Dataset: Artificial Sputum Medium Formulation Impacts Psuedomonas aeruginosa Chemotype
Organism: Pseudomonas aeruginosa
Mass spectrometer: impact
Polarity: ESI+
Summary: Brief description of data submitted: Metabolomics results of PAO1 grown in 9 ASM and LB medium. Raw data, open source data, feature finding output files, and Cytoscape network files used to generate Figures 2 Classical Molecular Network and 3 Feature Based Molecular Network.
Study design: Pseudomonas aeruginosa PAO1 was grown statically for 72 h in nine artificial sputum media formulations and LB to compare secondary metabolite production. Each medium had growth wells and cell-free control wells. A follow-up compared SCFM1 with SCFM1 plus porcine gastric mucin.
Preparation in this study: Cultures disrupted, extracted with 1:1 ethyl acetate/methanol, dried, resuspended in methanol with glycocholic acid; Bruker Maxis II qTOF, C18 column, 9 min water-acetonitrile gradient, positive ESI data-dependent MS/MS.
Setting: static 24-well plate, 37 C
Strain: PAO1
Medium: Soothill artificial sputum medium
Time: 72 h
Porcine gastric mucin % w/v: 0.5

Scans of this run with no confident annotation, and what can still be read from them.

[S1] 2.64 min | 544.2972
[86.096, 322] = C5H12N+, [116.071, 404] = C5H10NO2+, [173.126, 251],
[201.122, 290] = C9H17N2O3+, [215.101, 255] = C9H15N2O4+, [229.118, 766] = C10H17N2O4+,
[229.152, 243], [298.139, 999] = C13H20N3O5+, [299.146, 280],
[316.151, 595], [317.155, 203], [383.230, 203],
[401.240, 217], [411.224, 215]
Call: C24H42N5O9+; most likely C24H41N5O9 as [M+H]+. No structure assigned. Confidence 0.90.
Structure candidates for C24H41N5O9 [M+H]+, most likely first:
- CCC(C)C(NC(=O)C(CC(=O)O)NC(=O)C(CO)NC(=O)C(N)CC(C)C)C(=O)N1CCCC1C(=O)O (in silico), p=0.08
- CCC(C)C(NC(=O)C(N)CC(=O)O)C(=O)NC(CO)C(=O)NC(C(=O)N1CCCC1C(=O)O)C(C)CC (in silico), p=0.03
- not listed, p=0.89

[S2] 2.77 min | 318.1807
[86.095, 243] = C5H12N+, [105.033, 149] = C7H5O+, [130.064, 215] = C9H8N+ (C8H16N2O3 lost),
[132.080, 340] = C9H10N+ (C8H14N2O3 lost), [144.081, 310] = C10H10N+ (C7H14N2O3 lost), [146.059, 205] = C9H8NO+ (C8H16N2O2 lost),
[158.018, 115], [159.090, 999] = C10H11N2+ (C7H13NO3 lost), [188.069, 983] = C11H10NO2+ (C6H14N2O lost),
[189.075, 115], [197.042, 122], [205.098, 145],
[217.986, 206], [256.962, 134]
Call: C17H24N3O3+; most likely C17H23N3O3 as [M+H]+. No structure assigned. Likely class: Carboxylic acids and derivatives. Confidence 0.94.
Structure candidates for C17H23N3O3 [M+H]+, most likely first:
- H-ile-trp-oh, CCC(C)C(N)C(=O)NC(Cc1c[nH]c2ccccc12)C(=O)O, p=0.05
- tryptophylisoleucine, CCC(C)C(NC(=O)C(N)Cc1c[nH]c2ccccc12)C(=O)O, p=0.05
- 2-(6-aminohexanoylamino)-3-(1H-indol-3-yl)propanoic acid, NCCCCCC(=O)NC(Cc1c[nH]c2ccccc12)C(=O)O (in silico), p=0.04
- not listed, p=0.86

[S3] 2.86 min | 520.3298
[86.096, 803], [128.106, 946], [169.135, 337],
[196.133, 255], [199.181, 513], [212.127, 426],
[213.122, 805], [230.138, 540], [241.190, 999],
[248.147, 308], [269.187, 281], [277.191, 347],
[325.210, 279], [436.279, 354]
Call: Low-mass fragments fit 86.096 C5H12N+. Often a marker: 86.096 (leucine or isoleucine immonium); isomers are possible.

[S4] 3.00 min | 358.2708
[86.096, 999] = C5H12N+, [98.976, 102], [102.057, 124],
[116.074, 111], [155.087, 111], [171.197, 90],
[199.180, 473] = C11H23N2O+ (C7H13NO3 lost), [200.183, 92], [216.958, 101],
[245.186, 107] = C12H25N2O3+ (C6H11NO lost), [252.071, 236], [256.963, 304],
[274.976, 184], [284.092, 143]
Call: C18H36N3O4+; most likely C18H35N3O4 as [M+H]+. No structure assigned. A better scan would help confirm this. Confidence 0.72.

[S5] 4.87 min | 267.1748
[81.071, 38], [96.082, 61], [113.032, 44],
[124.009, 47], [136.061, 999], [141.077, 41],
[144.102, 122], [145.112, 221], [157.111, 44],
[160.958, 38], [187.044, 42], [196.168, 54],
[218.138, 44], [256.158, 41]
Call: No annotation.

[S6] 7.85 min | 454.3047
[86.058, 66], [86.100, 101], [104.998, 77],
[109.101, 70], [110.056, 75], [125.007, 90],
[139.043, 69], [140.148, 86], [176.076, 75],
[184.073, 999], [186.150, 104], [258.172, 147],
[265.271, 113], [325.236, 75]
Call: Low-mass fragments fit 109.101 C8H13+.

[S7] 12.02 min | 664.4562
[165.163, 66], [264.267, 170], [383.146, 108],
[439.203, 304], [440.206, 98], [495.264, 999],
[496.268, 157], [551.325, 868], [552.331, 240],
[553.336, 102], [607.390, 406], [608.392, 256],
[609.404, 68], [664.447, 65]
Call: [M+H]+ of C42H63O4P, probably Tris(2,4-di-tert-butylphenyl)phosphate, CC(C)(C)c1ccc(OP(=O)(Oc2ccc(C(C)(C)C)cc2C(C)(C)C)Oc2ccc(C(C)(C)C)cc2C(C)(C)C)c(C(C)(C)C)c1. Likely class: Organic phosphoric acids and derivatives. The selected precursor is its M+1 isotope peak. Confidence 0.81.

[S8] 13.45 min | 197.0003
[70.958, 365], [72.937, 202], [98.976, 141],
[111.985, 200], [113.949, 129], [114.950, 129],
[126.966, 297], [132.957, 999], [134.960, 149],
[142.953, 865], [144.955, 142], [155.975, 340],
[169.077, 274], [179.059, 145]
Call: Reads as inorganic or metal-containing ion. Confidence 0.80.
